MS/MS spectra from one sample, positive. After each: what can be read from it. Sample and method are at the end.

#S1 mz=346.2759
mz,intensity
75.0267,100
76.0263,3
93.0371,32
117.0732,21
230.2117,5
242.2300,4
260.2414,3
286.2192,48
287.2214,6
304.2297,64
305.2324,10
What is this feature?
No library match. Ranked ion formulas (unconfirmed): C19H40NO2S+, score 0.20. Losses from the precursor: C3H6 to 304.2297. It comes off at 11.3 min.

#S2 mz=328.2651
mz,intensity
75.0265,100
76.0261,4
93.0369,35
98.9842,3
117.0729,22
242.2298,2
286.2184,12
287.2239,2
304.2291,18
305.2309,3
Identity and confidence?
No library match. Ranked ion formulas (unconfirmed): C19H38NOS+, score 0.27. Losses from the precursor: C3H6 to 286.2184. It comes off at 11.1 min.

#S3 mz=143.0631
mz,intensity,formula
69.0453,47,C3H5N2+ (loss of C3H6S)
75.0264,14,C3H7S+ (loss of C3H4N2)
83.0860,6,C6H11+ (loss of N2S)
89.9433,5,
90.0191,6,
97.0843,5,
97.1014,8,
125.0234,12,
143.0629,100,C6H11N2S+ (precursor)
What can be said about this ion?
Ion C6H11N2S+, likely [M+H]+ of C6H10N2S; structure open. A better scan would help confirm this. (p = 0.83). It comes off at 11.2 min.
Possible structures for C6H10N2S [M+H]+ (probability): 3-imidazol-1-ylpropane-1-thiol, SCCCn1ccnc1, p=0.34; none of these, p=0.66

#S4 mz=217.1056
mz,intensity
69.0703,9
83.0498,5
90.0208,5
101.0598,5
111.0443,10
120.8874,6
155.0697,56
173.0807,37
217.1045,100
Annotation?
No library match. Ranked ion formulas (unconfirmed): C10H17O5+, score 0.54. Top candidate: [M+H]+ of C10H16O5. Under C10H17O5+: fragments: 173.0807 C8H13O4+, 155.0697 C8H11O3+, 111.0443 C6H7O2+, 101.0598 C5H9O2+, 83.0498 C5H7O+, 69.0703 C5H9+. It comes off at 11.0 min.

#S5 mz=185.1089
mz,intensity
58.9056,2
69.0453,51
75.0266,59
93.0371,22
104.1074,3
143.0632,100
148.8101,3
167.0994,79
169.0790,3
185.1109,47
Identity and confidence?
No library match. No formula scored well. Losses from the precursor: H2O to 167.0994, C3H6 to 143.0632. It comes off at 11.3 min.

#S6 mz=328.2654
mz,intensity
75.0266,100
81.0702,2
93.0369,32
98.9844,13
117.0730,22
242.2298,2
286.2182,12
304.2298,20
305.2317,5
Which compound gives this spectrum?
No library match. Ranked ion formulas (unconfirmed): C19H38NOS+, score 0.43. It comes off at 11.3 min.

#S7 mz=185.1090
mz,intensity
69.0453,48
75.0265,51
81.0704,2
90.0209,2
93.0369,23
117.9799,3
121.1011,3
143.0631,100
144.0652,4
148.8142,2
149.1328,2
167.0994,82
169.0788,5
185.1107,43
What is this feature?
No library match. No formula scored well. Losses from the precursor: H2O to 167.0994, C3H6 to 143.0631. It comes off at 10.8 min.

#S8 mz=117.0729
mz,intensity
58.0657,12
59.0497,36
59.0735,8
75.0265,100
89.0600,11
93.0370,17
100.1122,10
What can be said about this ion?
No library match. No formula scored well. Losses from the precursor: C3H6 to 75.0265. It comes off at 11.0 min.

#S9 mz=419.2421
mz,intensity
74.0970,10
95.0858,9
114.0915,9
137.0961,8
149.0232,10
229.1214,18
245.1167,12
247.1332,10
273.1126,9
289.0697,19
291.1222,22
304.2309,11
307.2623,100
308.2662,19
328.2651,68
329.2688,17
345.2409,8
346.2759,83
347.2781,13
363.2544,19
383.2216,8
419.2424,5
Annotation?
Ion formula probably C24H35O6+. Some main peaks are unassigned, so the spectrum may be mixed. It comes off at 10.9 min.

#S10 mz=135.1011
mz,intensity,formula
59.0497,5,C3H7O+ (loss of C3H8O2)
73.0653,100,C4H9O+ (loss of C2H6O2)
74.0685,5,
89.0600,20,C4H9O2+ (loss of C2H6O)
117.0726,2,
117.0908,2,
135.1008,2,C6H15O3+ (precursor)
Which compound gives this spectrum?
Likely 2-(2-Ethoxyethoxy)ethanol, CCOCCOCCO (C6H14O3, [M+H]+). (p = 0.80). It comes off at 10.9 min.
Possible structures for C6H14O3 [M+H]+ (probability): 2-(2-Ethoxyethoxy)ethanol, CCOCCOCCO, p=0.80; none of these, p=0.20

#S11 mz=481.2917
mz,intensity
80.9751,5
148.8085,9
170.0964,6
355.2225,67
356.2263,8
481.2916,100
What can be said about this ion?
Ion formula probably C28H42NaO5+. A better scan would help confirm this. It comes off at 11.1 min.

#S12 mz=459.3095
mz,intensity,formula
57.0706,8,C4H9+
69.0704,61,C5H9+
81.0363,8,
81.0707,10,C6H9+
83.0862,29,C6H11+
87.8736,7,
95.0859,31,C7H11+
107.0854,14,C8H11+
145.1017,7,C11H13+
149.1321,100,C11H17+
163.1481,12,C12H19+
187.1113,65,C13H15O+
191.1064,36,C12H15O2+
219.2100,11,C16H27+
224.9108,8,
245.1533,16,C16H21O2+
284.0024,8,
315.2296,80,
363.9252,8,
372.9176,8,
404.8880,8,
452.7829,10,
Annotation?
Ion formula probably C28H43O5+. (p = 0.59). It comes off at 10.9 min.
Possible structures (probability): CC(=CCOC(=O)C12CCC(C(=O)O1)C2(C)C)CCC1C(=O)CCC2C(C)(C)CCCC12C as [M+H]+, p=0.14; Makisteron-A, CC(CC(O)C(C)(O)C1CCC2(O)C3=CC(=O)C4CC(O)C(O)CC4(C)C3CCC12C)C(C)(C)O as [M+H-2H2O]+, p=0.05; none of these, p=0.81

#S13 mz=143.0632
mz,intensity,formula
55.0548,5,C4H7+ (loss of C2H4N2S)
58.0657,4,C3H8N+ (loss of C3H3NS)
69.0453,53,C3H5N2+ (loss of C3H6S)
71.0497,5,
74.9662,4,
75.0266,26,C3H7S+ (loss of C3H4N2)
83.0860,9,C6H11+ (loss of N2S)
97.0286,4,
97.1017,17,
98.0606,4,
125.0232,49,
143.0631,100,C6H11N2S+ (precursor)
What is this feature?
Ion formula probably C6H11N2S+. This spectrum alone may not be enough to confirm it. (p = 0.74). It comes off at 10.8 min.
Possible structures for C6H10N2S [M+H]+ (probability): 3-imidazol-1-ylpropane-1-thiol, SCCCn1ccnc1, p=0.26; none of these, p=0.74

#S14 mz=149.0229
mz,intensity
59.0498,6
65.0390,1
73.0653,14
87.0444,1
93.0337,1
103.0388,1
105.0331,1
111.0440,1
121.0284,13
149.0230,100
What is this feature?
Composition C8H5O3+; not identified further. It comes off at 11.3 min.

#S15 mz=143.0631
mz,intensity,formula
55.0548,8,C4H7+ (loss of C2H4N2S)
62.0336,4,
69.0452,69,C3H5N2+ (loss of C3H6S)
71.0495,5,
75.0265,25,C3H7S+ (loss of C3H4N2)
83.0859,10,C6H11+ (loss of N2S)
86.8986,4,
89.9002,4,
93.0370,6,
97.1015,12,
125.0230,34,
143.0630,100,C6H11N2S+ (precursor)
Which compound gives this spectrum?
Ion C6H11N2S+, likely [M+H]+ of C6H10N2S; structure open. A better scan would help confirm this. (p = 0.89). It comes off at 11.0 min.
Possible structures for C6H10N2S [M+H]+ (probability): 3-imidazol-1-ylpropane-1-thiol, SCCCn1ccnc1, p=0.17; none of these, p=0.83

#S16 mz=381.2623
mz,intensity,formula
59.0611,12,
63.9401,6,
69.0704,28,C5H9+
95.0861,6,C7H11+
97.1023,7,
109.1009,9,C8H13+
123.0439,70,C7H7O2+
126.9749,6,
149.0593,15,C9H9O2+
163.0745,51,C10H11O2+
167.0332,100,C8H7O4+
177.0543,16,C10H9O3+
177.0910,14,C11H13O2+
191.0708,8,C11H11O3+
295.7643,8,
317.2462,9,C21H33O2+ (loss of CH2O2 + H2O)
327.2305,8,C22H31O2+ (loss of 3 H2O)
345.2388,57,
Annotation?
Tentatively Phanerosporic acid, CC(O)CCCCCCCCCCCCCc1cc(O)cc(O)c1C(=O)O or a related isomer (C22H36O5, [M+H]+). (p = 0.52). It comes off at 11.0 min.
Possible structures for C22H36O5 [M+H]+ (probability): Phanerosporic acid, CC(O)CCCCCCCCCCCCCc1cc(O)cc(O)c1C(=O)O, p=0.32; none of these, p=0.68

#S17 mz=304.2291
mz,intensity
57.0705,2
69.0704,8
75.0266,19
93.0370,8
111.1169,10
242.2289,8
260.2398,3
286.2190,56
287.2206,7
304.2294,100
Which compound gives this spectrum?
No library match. Ranked ion formulas (unconfirmed): C16H34NO2S+, score 0.51. Top candidate: [M+H]+ of C16H33NO2S. Under C16H34NO2S+: peaks explained: 286.2190 C16H32NOS+, 260.2398 C15H34NS+, 111.1169 C8H15+, 93.0370 C3H9OS+, 75.0266 C3H7S+, 69.0704 C5H9+. Losses from the precursor: H2O to 286.2190. It comes off at 11.2 min.

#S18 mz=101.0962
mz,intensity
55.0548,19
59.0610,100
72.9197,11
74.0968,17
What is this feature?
Ion formula probably C6H13O+. A better scan would help confirm this. Some main peaks are unassigned, so the spectrum may be mixed. It comes off at 11.0 min.

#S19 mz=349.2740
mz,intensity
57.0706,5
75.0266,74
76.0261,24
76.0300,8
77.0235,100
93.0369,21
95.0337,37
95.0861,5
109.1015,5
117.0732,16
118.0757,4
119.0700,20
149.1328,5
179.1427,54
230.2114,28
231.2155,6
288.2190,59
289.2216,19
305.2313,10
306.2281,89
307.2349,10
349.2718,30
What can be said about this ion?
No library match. No formula scored well. Fragments with one fitting formula: 149.1328 C11H17+, 119.0700 C5H11O3+, 109.1015 C8H13+, 77.0235 C2H5O3+. It comes off at 10.9 min.

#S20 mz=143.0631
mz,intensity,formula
55.0548,6,C4H7+ (loss of C2H4N2S)
69.0452,35,C3H5N2+ (loss of C3H6S)
71.0494,5,
71.9465,5,
75.0264,10,C3H7S+ (loss of C3H4N2)
83.0861,6,C6H11+ (loss of N2S)
97.1017,5,
115.8814,5,
125.0235,20,
143.0629,100,C6H11N2S+ (precursor)
What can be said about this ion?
Ion C6H11N2S+, likely [M+H]+ of C6H10N2S; structure open. A better scan would help confirm this. (p = 0.83). It comes off at 11.4 min.
Possible structures for C6H10N2S [M+H]+ (probability): 3-imidazol-1-ylpropane-1-thiol, SCCCn1ccnc1, p=0.21; 1-imidazol-1-ylpropane-2-thiol, CC(S)Cn1ccnc1, p=0.03; none of these, p=0.76

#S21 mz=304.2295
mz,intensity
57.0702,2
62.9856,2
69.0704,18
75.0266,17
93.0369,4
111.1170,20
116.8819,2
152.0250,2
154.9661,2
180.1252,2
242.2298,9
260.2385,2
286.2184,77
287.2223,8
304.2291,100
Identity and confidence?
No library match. No formula scored well. Fragments with one fitting formula: 111.1170 C8H15+, 69.0704 C5H9+. It comes off at 11.4 min.

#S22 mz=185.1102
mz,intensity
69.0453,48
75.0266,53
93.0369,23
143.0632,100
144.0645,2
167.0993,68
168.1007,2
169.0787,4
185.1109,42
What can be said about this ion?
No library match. No formula scored well. Losses from the precursor: H2O to 167.0993, C3H6 to 143.0632. Fragments with one fitting formula: 69.0453 C3H5N2+. It comes off at 11.4 min.

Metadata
Organisms in the study include: Bacteria, Fungi
Mass spectrometer: Q Exactive Plus
Study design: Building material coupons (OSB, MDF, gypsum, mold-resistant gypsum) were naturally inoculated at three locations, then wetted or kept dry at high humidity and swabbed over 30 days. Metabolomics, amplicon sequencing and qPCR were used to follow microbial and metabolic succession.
Material: building material coupon swab
Setting: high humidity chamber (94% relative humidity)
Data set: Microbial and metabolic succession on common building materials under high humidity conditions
